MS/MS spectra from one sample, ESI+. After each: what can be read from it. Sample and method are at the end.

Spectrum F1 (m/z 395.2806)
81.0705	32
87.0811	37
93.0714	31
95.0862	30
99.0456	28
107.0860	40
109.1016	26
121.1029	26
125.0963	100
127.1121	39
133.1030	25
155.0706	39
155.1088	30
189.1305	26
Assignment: Low-mass fragments fit 155.0706 C8H11O3+, 127.1121 C8H15O+, 125.0963 C8H13O+, 109.1016 C8H13+, 107.0860 C8H11+, 95.0862 C7H11+, 87.0811 C5H11O+, 81.0705 C6H9+. Tentative formulas, best first: C23H39O5+, score 0.49. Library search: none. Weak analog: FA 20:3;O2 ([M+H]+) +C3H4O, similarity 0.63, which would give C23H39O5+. RT = 4.3 min

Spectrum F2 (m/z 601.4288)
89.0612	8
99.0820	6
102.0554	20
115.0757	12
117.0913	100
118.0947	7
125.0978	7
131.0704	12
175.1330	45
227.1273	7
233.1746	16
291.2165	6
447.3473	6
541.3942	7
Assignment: Low-mass fragments fit 131.0704 C6H11O3+, 117.0913 C6H13O2+, 115.0757 C6H11O2+, 102.0554 C4H8NO2+. No formula scored well. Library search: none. RT = 4.3 min

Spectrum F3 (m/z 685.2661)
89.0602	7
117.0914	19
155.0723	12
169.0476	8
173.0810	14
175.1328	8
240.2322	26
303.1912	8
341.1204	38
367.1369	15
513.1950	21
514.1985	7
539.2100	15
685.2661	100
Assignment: Ion C30H46NaO16+, likely [M+Na]+ of C30H46O16; structure open. Class: Carboxylic acids and derivatives. Another ion of the same compound would help confirm this. Confidence 0.85. RT = 4.3 min.
Peaks:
  89.0602: C4H9O2+
  117.0914: C6H13O2+
  169.0476: C6H10NaO4+
  173.0810: C8H13O4+
  175.1328: C9H19O3+
  341.1204: C14H22NaO8+
  367.1369: C16H24NaO8+
  539.2100: C24H36NaO12+ (loss of C6H10O4)
  685.2661: C30H46NaO16+ precursor

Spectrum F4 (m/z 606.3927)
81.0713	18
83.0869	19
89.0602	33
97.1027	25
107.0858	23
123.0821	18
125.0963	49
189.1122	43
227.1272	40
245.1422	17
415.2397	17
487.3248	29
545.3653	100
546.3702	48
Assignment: Low-mass fragments fit 125.0963 C8H13O+, 107.0858 C8H11+, 89.0602 C4H9O2+. No formula scored well. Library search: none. RT = 4.3 min

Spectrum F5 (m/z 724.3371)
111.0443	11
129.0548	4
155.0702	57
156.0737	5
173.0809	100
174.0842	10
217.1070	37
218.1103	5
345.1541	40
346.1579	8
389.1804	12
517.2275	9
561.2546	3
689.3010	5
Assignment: Ion C32H54NO17+, likely [M+NH4]+ of C32H50O17; structure open. Confidence 0.77. RT = 4.3 min.
Peaks:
  111.0443: C6H7O2+
  155.0702: C8H11O3+
  173.0809: C8H13O4+
  217.1070: C10H17O5+
  345.1541: C16H25O8+
  389.1804: C18H29O9+
  517.2275: C24H37O12+
  689.3010: C32H49O16+ (loss of H2O + NH3)

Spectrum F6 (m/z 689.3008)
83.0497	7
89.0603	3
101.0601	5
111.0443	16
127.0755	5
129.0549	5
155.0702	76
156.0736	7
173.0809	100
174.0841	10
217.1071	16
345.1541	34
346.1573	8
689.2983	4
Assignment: Ion formula probably C32H49O16+. Confidence 0.68. RT = 4.3 min.
Possible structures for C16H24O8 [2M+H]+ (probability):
  0.30 1,4,11,14-tetraoxacycloicosane-5,10,15,20-tetrone, O=C1CCCCC(=O)OCCOC(=O)CCCCC(=O)OCCO1
  0.70 something else
Peaks:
  83.0497: C5H7O+
  101.0601: C5H9O2+
  111.0443: C6H7O2+
  127.0755: C7H11O2+
  129.0549: C6H9O3+
  155.0702: C8H11O3+
  173.0809: C8H13O4+
  217.1071: C10H17O5+
  345.1541: C16H25O8+
  689.2983: C32H49O16+ precursor

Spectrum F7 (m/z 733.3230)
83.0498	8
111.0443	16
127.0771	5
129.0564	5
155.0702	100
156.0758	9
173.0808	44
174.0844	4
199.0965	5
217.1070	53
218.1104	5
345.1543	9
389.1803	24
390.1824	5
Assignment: Low-mass fragments fit 111.0443 C6H7O2+, 83.0498 C5H7O+. No formula scored well. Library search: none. RT = 4.3 min

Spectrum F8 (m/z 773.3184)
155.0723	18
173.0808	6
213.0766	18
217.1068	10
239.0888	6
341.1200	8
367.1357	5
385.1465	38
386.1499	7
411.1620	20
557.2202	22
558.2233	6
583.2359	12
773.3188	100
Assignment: Ion formula probably C34H54NaO18+. Confidence 0.69. RT = 4.3 min.
Possible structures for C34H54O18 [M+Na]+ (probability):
  0.10 O=C(CCCCC(=O)OCCOC(=O)CCCCC(=O)OCCOC(=O)CCCCC(=O)OCCOC(=O)CCCCC(=O)OCCO)OCCO (in silico)
  0.90 something else
Peaks:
  173.0808: C8H13O4+
  213.0766: C10H13O5+
  217.1068: C10H17O5+
  239.0888: C10H16NaO5+
  341.1200: C14H22NaO8+
  367.1357: C16H24NaO8+
  385.1465: C16H26NaO9+
  411.1620: C18H28NaO9+
  557.2202: C24H38NaO13+
  583.2359: C26H40NaO13+ (loss of C8H14O5)
  773.3188: C34H54NaO18+ precursor

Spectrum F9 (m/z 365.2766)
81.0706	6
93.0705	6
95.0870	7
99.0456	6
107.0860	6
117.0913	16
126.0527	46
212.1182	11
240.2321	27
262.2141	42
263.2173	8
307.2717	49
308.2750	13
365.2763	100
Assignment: [M+Na]+ of C19H38N2O3; probably Lauramidopropyl betaine, CCCCCCCCCCCC(=O)NCCC[N+](C)(C)CC(=O)[O-] or a near isomer. Confidence 0.82. RT = 4.3 min.
Possible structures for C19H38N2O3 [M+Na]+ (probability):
  0.82 Lauramidopropyl betaine, CCCCCCCCCCCC(=O)NCCC[N+](C)(C)CC(=O)[O-]
  0.18 something else
Peaks:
  81.0706: C6H9+
  93.0705: C7H9+
  107.0860: C8H11+
  117.0913: C6H13O2+
  126.0527: C4H9NNaO2+
  240.2321: C15H30NO+ (loss of C4H8NNaO2)
  262.2141: C15H29NNaO+ (loss of C4H9NO2)
  307.2717: C17H36N2NaO+ (loss of C2H2O2)
  365.2763: C19H38N2NaO3+ precursor

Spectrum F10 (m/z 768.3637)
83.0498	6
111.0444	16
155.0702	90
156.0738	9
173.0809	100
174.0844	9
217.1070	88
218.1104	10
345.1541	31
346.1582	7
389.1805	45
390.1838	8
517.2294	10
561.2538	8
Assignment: Low-mass fragments fit 111.0444 C6H7O2+, 83.0498 C5H7O+. No formula scored well. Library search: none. RT = 4.3 min

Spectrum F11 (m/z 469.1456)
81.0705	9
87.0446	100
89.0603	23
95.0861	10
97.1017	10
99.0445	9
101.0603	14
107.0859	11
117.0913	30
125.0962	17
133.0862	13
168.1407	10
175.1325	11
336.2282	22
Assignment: Ion formula probably C23H26NaO9+. Another ion of the same compound would help confirm this. Confidence 0.62. RT = 4.3 min.
Peaks:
  81.0705: C6H9+
  87.0446: C4H7O2+
  89.0603: C4H9O2+
  95.0861: C7H11+
  97.1017: C7H13+
  99.0445: C5H7O2+
  101.0603: C5H9O2+
  107.0859: C8H11+
  117.0913: C6H13O2+
  125.0962: C8H13O+
  175.1325: C9H19O3+

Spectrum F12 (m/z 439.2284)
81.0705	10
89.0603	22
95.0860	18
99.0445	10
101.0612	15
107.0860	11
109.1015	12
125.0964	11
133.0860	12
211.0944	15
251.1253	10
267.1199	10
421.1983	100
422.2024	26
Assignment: Low-mass fragments fit 125.0964 C8H13O+, 109.1015 C8H13+, 107.0860 C8H11+, 99.0445 C5H7O2+, 95.0860 C7H11+, 89.0603 C4H9O2+, 81.0705 C6H9+. No formula scored well. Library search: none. RT = 4.3 min

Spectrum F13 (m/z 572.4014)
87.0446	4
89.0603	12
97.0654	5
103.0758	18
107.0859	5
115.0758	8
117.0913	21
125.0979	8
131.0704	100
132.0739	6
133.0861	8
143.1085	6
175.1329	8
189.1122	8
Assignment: Ion C27H58NO11+, likely [M+NH4]+ of C27H54O11; structure open. This scan alone may not settle the call. Confidence 0.85. RT = 4.3 min.
Possible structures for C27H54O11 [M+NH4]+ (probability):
  0.17 CC(O)COC(C)COC(C)COC(C)COC(C)COC(C)COC(C)COC(C)COC(C)C(=O)O (in silico)
  0.05 CC(O)COC(C)COC(C)COC(C)C(=O)OC(C)COC(C)COC(C)COC(C)COC(C)CO
  0.03 CC(O)COC(C)COC(C)COC(C)COC(C)COC(C)COC(C)COC(C)COCCC(=O)O
  0.75 something else
Peaks:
  87.0446: C4H7O2+
  89.0603: C4H9O2+
  97.0654: C6H9O+
  103.0758: C5H11O2+
  107.0859: C8H11+
  115.0758: C6H11O2+
  117.0913: C6H13O2+
  131.0704: C6H11O3+
  175.1329: C9H19O3+
  189.1122: C9H17O4+

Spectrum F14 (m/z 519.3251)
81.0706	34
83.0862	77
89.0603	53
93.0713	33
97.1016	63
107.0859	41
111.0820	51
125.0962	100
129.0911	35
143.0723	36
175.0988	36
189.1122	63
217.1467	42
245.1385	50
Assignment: Low-mass fragments fit 129.0911 C7H13O2+, 125.0962 C8H13O+, 107.0859 C8H11+, 97.1016 C7H13+, 89.0603 C4H9O2+, 83.0862 C6H11+, 81.0706 C6H9+. No formula scored well. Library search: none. RT = 4.3 min

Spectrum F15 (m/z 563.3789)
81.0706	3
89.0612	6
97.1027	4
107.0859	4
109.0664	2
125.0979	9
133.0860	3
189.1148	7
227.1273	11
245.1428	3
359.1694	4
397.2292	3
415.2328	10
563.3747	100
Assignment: Ion formula probably C27H56NaO10+. Another ion of the same compound would help confirm this. RT = 4.3 min

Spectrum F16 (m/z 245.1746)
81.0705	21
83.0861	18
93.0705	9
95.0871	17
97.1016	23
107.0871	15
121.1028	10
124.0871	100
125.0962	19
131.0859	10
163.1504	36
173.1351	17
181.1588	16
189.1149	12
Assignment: Ion formula C13H25O4+; adduct and structure open. Another ion of the same compound would help confirm this. RT = 4.3 min

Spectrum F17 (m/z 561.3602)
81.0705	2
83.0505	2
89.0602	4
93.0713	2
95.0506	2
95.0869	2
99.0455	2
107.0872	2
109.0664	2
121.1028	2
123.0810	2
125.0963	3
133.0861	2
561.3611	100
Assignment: Ion formula C27H54NaO10+; adduct and structure open. Another ion of the same compound would help confirm this. RT = 4.3 min

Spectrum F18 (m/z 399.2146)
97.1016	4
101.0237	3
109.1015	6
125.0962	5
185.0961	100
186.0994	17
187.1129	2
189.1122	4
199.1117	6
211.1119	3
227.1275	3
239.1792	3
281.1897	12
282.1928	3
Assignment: Ion C24H31O5+, likely [M+H]+ of C24H30O5; structure open. Confidence 0.73. RT = 4.3 min.
Possible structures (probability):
  0.11 C=C(C)c1ccc2c(c1)C(=O)CC1C(C)(COC(=O)CCC(=O)O)CCCC21C as [M+H]+ (in silico)
  0.10 Abiesadine r, CC(C)(O)c1ccc2c(c1)C(=O)CC1C(C)(COC(=O)CCC(=O)O)CCCC21C as [M+H-H2O]+
  0.03 CC(=O)c1ccc2c(c1)C=CC1C(C)(CCOC(=O)CCC(=O)O)CCCC21C as [M+H]+ (in silico)
  0.76 something else
Peaks:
  109.1015: C8H13+
  125.0962: C8H13O+
  185.0961: C13H13O+
  199.1117: C14H15O+
  281.1897: C20H25O+ (loss of C4H6O4)

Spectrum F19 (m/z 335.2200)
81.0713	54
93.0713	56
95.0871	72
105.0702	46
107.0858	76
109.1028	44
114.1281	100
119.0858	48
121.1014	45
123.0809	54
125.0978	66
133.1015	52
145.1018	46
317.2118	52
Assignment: Low-mass fragments fit 123.0809 C8H11O+, 121.1014 C9H13+, 119.0858 C9H11+, 114.1281 C7H16N+, 107.0858 C8H11+, 105.0702 C8H9+. No formula scored well. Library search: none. RT = 4.3 min

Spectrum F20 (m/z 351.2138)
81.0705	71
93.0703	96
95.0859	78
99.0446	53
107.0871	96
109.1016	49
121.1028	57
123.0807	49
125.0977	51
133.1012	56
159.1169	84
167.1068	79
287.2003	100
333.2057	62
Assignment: Ion formula probably C18H32NaO5+. Another ion of the same compound would help confirm this. RT = 4.4 min

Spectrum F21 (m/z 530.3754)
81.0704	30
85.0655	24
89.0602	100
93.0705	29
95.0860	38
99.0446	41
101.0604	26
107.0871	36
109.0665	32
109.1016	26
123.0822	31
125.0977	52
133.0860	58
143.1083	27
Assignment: Low-mass fragments fit 109.1016 C8H13+, 101.0604 C5H9O2+, 99.0446 C5H7O2+, 95.0860 C7H11+, 93.0705 C7H9+, 89.0602 C4H9O2+, 85.0655 C5H9O+, 81.0704 C6H9+. No formula scored well. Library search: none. RT = 4.4 min

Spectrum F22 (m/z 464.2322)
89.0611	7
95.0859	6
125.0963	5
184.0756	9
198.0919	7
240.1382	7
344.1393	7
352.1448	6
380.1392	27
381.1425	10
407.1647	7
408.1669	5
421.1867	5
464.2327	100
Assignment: Low-mass fragments fit 125.0963 C8H13O+, 95.0859 C7H11+. No formula scored well. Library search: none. RT = 4.4 min

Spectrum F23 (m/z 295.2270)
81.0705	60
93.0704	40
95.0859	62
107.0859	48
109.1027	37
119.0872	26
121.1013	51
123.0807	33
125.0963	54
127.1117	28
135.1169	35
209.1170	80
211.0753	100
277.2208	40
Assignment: Ion C18H31O3+, likely [M+H]+ of C18H30O3; structure open. Confidence 0.97. RT = 4.4 min.
Peaks:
  81.0705: C6H9+
  93.0704: C7H9+
  95.0859: C7H11+
  107.0859: C8H11+ (loss of C10H20O3)
  121.1013: C9H13+ (loss of C9H18O3)
  123.0807: C8H11O+ (loss of C10H20O2)
  125.0963: C8H13O+ (loss of C10H18O2)
  127.1117: C8H15O+ (loss of C10H16O2)
  135.1169: C10H15+ (loss of C8H16O3)
  209.1170: C12H17O3+ (loss of C6H14)

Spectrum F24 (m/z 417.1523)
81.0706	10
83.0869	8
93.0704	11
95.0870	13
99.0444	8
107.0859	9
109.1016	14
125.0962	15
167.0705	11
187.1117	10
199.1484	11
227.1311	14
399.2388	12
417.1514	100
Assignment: Ion formula C20H26NaO8+; adduct and structure open. Another ion of the same compound would help confirm this. RT = 4.4 min

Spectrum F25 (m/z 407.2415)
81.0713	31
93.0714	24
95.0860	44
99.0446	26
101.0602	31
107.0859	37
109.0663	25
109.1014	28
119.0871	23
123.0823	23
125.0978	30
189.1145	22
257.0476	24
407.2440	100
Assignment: Ion formula probably C23H35O6+. RT = 4.4 min

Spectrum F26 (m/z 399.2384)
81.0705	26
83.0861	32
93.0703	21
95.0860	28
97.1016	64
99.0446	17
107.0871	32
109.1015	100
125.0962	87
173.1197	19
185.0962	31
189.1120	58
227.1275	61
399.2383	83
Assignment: Ion C21H35O7+, likely [M+H]+ of C21H34O7; structure open. Confidence 0.71. RT = 4.4 min.
Peaks:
  81.0705: C6H9+
  83.0861: C6H11+
  93.0703: C7H9+
  95.0860: C7H11+
  97.1016: C7H13+
  99.0446: C5H7O2+
  109.1015: C8H13+
  125.0962: C8H13O+
  185.0962: C13H13O+
  189.1120: C9H17O4+
  227.1275: C12H19O4+ (loss of C9H16O3)
  399.2383: C21H35O7+ precursor

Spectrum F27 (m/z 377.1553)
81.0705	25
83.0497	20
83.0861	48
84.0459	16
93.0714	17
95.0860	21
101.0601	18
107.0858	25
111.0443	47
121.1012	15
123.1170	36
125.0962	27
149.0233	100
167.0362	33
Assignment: Tentative formulas, best first: C15H25N2O9+, score 0.74. Top candidate: [M+H]+ of C15H24N2O9. Under C15H25N2O9+: fragment formulas: 149.0233 C8H5O3+, 125.0962 C8H13O+, 123.1170 C9H15+, 121.1012 C9H13+, 111.0443 C6H7O2+, 107.0858 C8H11+, 101.0601 C5H9O2+, 95.0860 C7H11+, 83.0861 C6H11+, 83.0497 C5H7O+, 81.0705 C6H9+. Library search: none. RT = 4.4 min

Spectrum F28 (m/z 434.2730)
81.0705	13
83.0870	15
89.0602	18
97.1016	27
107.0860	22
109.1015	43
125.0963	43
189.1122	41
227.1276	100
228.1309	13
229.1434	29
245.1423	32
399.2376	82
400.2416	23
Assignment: Ion C21H40NO8+, likely [M+NH4]+ of C21H36O8; structure open. This scan alone may not settle the call. Confidence 0.83. RT = 4.4 min.
Peaks:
  81.0705: C6H9+
  89.0602: C4H9O2+
  97.1016: C7H13+
  107.0860: C8H11+
  109.1015: C8H13+
  125.0963: C8H13O+
  189.1122: C9H17O4+
  227.1276: C12H19O4+
  229.1434: C12H21O4+
  399.2376: C21H35O7+ (loss of H2O + NH3)

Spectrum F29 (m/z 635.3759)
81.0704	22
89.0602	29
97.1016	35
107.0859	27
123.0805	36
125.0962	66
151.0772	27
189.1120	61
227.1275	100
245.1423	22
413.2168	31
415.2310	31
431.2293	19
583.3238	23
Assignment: Low-mass fragments fit 125.0962 C8H13O+, 123.0805 C8H11O+, 107.0859 C8H11+, 97.1016 C7H13+, 89.0602 C4H9O2+, 81.0704 C6H9+. No formula scored well. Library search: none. RT = 4.4 min

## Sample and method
Listed for the study as a whole: Homo sapiens, environmental samples
Acquired on: Orbitrap (Q-Exactive)
Study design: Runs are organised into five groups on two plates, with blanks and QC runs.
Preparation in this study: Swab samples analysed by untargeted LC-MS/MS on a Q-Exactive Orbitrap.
Material: swab
Accession: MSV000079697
